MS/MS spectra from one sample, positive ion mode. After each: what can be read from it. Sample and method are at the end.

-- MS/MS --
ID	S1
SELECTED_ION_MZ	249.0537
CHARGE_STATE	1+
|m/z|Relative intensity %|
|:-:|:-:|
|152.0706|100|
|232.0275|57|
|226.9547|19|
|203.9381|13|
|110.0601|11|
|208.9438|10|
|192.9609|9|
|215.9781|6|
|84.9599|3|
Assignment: Tentatively Paracetamol sulfate, CC(=O)Nc1ccc(OS(=O)(=O)O)cc1 (C8H9NO5S, [M+NH4]+). Another ion of the same compound would help confirm this. RT 3.1 min.
Annotated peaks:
  232.0275 C8H10NO5S+
  152.0706 C8H10NO2+
  110.0601 C6H8NO+

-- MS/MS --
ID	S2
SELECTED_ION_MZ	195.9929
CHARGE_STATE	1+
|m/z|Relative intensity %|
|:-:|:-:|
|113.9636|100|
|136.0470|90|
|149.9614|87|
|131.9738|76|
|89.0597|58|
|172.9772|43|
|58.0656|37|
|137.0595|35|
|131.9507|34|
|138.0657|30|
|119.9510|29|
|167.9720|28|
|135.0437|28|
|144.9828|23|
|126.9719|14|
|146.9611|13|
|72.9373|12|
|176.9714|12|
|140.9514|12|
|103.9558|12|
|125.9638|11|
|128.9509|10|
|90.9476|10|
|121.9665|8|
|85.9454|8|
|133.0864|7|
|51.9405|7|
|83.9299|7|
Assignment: Reads as inorganic or metal-containing ion. RT 4.3 min.

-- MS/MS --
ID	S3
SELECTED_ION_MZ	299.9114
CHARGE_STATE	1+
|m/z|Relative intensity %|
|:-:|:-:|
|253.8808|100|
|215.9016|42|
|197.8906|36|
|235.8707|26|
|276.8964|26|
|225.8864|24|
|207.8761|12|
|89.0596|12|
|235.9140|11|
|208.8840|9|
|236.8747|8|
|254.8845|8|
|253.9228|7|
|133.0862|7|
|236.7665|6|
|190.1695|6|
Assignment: Reads as inorganic or metal-containing ion. RT 5.1 min.

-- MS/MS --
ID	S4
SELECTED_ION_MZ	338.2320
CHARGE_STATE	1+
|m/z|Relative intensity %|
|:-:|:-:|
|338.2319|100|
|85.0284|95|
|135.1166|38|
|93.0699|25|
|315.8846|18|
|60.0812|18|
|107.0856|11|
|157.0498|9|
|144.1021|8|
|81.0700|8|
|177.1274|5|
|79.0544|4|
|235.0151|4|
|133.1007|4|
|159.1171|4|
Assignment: A weak lead: CAR 12:3, C19H31NO4, [M+H]+. RT 5.0 min.
Annotated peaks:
  338.2319 C19H32NO4+ precursor
  177.1274 C12H17O+
  157.0498 C7H9O4+
  144.1021 C7H14NO2+
  135.1166 C10H15+
  107.0856 C8H11+
  93.0699 C7H9+
  85.0284 C4H5O2+
  81.0700 C6H9+
  79.0544 C6H7+
  60.0812 C3H10N+

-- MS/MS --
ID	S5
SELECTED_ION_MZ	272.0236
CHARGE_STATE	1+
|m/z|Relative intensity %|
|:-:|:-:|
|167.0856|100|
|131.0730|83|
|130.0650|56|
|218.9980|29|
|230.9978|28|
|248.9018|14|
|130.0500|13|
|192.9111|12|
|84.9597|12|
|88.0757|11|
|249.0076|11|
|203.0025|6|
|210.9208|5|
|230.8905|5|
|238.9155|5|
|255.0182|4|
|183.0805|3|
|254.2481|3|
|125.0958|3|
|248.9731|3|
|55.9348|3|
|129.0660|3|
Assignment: Low-mass fragments fit 130.0650 C9H8N+, 130.0500 C5H8NO3+. Often a marker: 130.0650 (indole methylene); isomers are possible. Formula: undetermined. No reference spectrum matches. RT 4.6 min.

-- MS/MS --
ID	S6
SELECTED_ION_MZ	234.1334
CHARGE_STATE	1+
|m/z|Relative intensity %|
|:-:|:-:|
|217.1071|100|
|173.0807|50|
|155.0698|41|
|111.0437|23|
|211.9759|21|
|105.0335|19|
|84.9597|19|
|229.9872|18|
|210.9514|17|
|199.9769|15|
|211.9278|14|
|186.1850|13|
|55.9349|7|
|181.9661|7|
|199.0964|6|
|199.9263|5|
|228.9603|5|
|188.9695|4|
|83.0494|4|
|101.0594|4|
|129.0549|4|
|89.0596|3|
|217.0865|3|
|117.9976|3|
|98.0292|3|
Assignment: Ion formula probably C10H20NO5+. Another ion of the same compound would help confirm this. RT 4.2 min.
Annotated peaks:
  217.1071 C10H17O5+
  199.0964 C10H15O4+
  173.0807 C8H13O4+
  155.0698 C8H11O3+
  111.0437 C6H7O2+
  105.0335 C7H5O+

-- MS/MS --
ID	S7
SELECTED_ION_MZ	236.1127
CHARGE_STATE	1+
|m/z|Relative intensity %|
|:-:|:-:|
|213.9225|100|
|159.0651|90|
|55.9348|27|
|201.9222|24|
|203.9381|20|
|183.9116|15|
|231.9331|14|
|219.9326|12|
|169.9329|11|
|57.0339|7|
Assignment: Ion formula C9H18NO6+; adduct and structure open. Much of the strong signal is not assigned to this ion. RT 4.4 min.

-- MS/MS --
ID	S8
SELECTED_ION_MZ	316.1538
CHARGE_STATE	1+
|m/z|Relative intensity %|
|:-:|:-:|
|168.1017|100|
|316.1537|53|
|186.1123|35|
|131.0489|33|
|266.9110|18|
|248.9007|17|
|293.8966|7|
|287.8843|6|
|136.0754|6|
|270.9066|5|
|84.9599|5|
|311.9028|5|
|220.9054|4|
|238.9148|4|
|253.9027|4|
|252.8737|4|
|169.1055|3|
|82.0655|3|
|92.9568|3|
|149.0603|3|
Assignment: Tentative formulas, best first: C18H22NO4+, score 0.74. Under C18H22NO4+: fragments: 186.1123 C9H16NO3+, 168.1017 C9H14NO2+, 136.0754 C8H10NO+, 131.0489 C9H7O+. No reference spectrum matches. RT 4.3 min.

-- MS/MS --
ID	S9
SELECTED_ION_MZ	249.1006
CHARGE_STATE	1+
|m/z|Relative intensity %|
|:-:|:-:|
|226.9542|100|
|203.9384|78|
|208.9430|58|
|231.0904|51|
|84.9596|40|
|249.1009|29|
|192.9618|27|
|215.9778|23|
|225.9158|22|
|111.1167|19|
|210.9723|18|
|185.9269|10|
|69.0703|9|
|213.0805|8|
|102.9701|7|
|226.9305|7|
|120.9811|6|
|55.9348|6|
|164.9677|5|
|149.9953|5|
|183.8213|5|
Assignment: Losses from the precursor: H2O to 231.0904. Low-mass fragments fit 111.1167 C8H15+, 69.0703 C5H9+. Formula: undetermined. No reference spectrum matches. RT 3.5 min.

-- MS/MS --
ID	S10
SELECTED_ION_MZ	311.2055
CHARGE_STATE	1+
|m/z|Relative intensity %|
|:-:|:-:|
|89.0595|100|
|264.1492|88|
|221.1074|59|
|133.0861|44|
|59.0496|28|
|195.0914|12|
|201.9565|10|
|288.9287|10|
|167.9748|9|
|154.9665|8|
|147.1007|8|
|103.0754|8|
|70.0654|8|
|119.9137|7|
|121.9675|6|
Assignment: Likely formula C14H30O7 ([M+H]+, ion C14H31O7+). Much of the strong signal is not assigned to this ion. RT 3.9 min.

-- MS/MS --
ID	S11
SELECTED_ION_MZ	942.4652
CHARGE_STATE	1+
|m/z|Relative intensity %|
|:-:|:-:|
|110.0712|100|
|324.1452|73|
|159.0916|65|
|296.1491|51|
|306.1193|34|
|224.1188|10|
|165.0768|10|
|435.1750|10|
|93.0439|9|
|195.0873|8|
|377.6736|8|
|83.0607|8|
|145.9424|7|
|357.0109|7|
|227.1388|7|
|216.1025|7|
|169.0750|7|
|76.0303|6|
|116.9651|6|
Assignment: Tentatively CC(C)CC(NC(=O)C(CC(C)C)NC(=O)C(CO)NC(=O)C(C)NC(=O)C(CO)NC(=O)C(CCC(=O)O)NC(=O)C(Cc1c[nH]c2ccccc12)NC(=O)C(N)Cc1cnc[nH]1)C(=O)O or a related isomer (C43H63N11O13, [M+H]+). RT 3.9 min.
Possible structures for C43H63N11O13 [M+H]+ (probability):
  CC(C)CC(NC(=O)C(CC(C)C)NC(=O)C(CO)NC(=O)C(C)NC(=O)C(CO)NC(=O)C(CCC(=O)O)NC(=O)C(Cc1c[nH]c2ccccc12)NC(=O)C(N)Cc1cnc[nH]1)C(=O)O (65%)
  not listed (35%)
Annotated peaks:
  227.1388 C11H19N2O3+
  224.1188 C14H14N3+
  216.1025 C13H14NO2+
  195.0873 C8H11N4O2+
  169.0750 C11H9N2+
  165.0768 C7H9N4O+
  159.0916 C10H11N2+
  110.0712 C5H8N3+
  93.0439 C5H5N2+
  83.0607 C4H7N2+

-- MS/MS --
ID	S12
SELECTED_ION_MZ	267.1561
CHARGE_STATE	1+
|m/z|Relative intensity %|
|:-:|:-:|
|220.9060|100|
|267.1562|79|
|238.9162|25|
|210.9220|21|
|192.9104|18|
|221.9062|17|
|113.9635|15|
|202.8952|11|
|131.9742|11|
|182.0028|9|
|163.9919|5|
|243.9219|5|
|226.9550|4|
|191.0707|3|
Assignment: Reads as inorganic or metal-containing ion. RT 4.4 min.

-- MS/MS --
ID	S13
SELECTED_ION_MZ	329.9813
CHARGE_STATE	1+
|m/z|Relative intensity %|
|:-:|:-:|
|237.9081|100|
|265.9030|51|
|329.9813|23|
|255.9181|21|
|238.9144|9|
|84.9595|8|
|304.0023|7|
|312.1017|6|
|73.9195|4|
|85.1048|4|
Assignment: Reads as inorganic or metal-containing ion. RT 5.0 min.

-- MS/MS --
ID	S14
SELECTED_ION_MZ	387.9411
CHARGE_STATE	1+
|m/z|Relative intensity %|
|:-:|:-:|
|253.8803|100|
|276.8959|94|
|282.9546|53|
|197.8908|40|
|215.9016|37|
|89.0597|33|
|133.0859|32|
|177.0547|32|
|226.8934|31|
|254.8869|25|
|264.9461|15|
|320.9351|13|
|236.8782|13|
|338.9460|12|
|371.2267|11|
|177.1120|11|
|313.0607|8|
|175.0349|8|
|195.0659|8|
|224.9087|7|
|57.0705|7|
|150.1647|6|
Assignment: Reads as inorganic or metal-containing ion. RT 3.8 min.

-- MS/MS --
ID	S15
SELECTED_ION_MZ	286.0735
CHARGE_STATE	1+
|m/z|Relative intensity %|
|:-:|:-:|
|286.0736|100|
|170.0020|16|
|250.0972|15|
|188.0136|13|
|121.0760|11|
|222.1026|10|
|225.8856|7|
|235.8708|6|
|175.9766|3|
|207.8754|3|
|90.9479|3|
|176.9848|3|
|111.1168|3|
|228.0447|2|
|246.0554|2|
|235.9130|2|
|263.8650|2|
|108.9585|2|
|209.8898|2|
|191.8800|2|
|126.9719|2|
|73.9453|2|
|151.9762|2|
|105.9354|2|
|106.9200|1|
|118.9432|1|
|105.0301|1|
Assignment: Ion formula probably C15H13ClN3O+. Likely class: Benzodiazepines. RT 3.5 min.
Annotated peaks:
  286.0736 C15H13ClN3O+ precursor
  250.0972 C15H12N3O+
  246.0554 C13H11ClN2O+•
  228.0447 C13H9ClN2+•
  222.1026 C14H12N3+
  188.0136 C10H5ClN2+•
  121.0760 C7H9N2+

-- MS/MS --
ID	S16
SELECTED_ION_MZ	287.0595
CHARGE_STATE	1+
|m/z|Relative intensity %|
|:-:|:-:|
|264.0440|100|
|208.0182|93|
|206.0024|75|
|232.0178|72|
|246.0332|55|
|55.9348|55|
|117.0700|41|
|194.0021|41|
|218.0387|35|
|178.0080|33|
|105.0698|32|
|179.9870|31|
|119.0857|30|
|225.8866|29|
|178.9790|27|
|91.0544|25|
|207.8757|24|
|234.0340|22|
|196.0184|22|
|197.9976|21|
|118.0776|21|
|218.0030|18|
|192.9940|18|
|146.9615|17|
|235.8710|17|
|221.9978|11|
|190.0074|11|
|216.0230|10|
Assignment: Probably not a sample metabolite as such: iron adduct ion, FeC14H17NO2+. RT 5.2 min.

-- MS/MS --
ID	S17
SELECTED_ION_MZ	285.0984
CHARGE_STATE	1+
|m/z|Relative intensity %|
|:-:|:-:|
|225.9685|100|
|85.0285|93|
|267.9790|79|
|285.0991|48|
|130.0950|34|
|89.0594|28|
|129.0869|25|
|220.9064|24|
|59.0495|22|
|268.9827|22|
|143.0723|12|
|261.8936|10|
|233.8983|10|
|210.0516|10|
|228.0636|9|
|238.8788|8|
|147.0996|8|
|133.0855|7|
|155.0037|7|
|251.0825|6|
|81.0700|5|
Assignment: Low-mass fragments fit 89.0594 C4H9O2+, 85.0285 C4H5O2+, 81.0700 C6H9+, 59.0495 C3H7O+. Often a marker: 89.0594 (polyethylene glycol unit); isomers are possible. Formula: undetermined. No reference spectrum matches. RT 3.7 min.

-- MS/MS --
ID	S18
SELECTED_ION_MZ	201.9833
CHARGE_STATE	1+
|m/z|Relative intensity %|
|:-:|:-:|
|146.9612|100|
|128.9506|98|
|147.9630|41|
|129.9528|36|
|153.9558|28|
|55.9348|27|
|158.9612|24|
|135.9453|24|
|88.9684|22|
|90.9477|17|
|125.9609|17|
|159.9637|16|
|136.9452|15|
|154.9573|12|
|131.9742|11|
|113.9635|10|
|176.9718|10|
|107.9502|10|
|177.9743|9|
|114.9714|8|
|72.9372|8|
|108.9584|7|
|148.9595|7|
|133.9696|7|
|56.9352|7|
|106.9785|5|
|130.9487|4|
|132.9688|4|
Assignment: Reads as inorganic or metal-containing ion. RT 5.1 min.

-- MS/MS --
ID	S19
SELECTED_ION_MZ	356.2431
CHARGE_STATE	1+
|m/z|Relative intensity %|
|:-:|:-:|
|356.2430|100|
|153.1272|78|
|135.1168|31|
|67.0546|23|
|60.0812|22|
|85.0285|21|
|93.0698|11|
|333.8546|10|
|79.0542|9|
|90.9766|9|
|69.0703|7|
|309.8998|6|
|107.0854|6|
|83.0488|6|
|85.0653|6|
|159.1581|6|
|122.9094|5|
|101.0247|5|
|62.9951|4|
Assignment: Likely formula C19H33NO5 ([M+H]+, ion C19H34NO5+). RT 4.9 min.
Annotated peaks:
  356.2430 C19H34NO5+ precursor
  153.1272 C10H17O+
  135.1168 C10H15+
  107.0854 C8H11+
  93.0698 C7H9+
  85.0653 C5H9O+
  85.0285 C4H5O2+
  83.0488 C5H7O+
  79.0542 C6H7+
  69.0703 C5H9+
  67.0546 C5H7+
  60.0812 C3H10N+

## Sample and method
Organism: Homo sapiens
Instrument: Q Exactive
Preparation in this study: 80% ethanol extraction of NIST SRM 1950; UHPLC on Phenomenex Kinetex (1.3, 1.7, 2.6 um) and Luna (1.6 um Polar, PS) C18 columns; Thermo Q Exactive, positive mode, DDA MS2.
Method: Luna 1.6 um C18 PS
Extract: 80% ethanol
Material: serum (NIST SRM 1950)
Dose: dilution factor 1
Project: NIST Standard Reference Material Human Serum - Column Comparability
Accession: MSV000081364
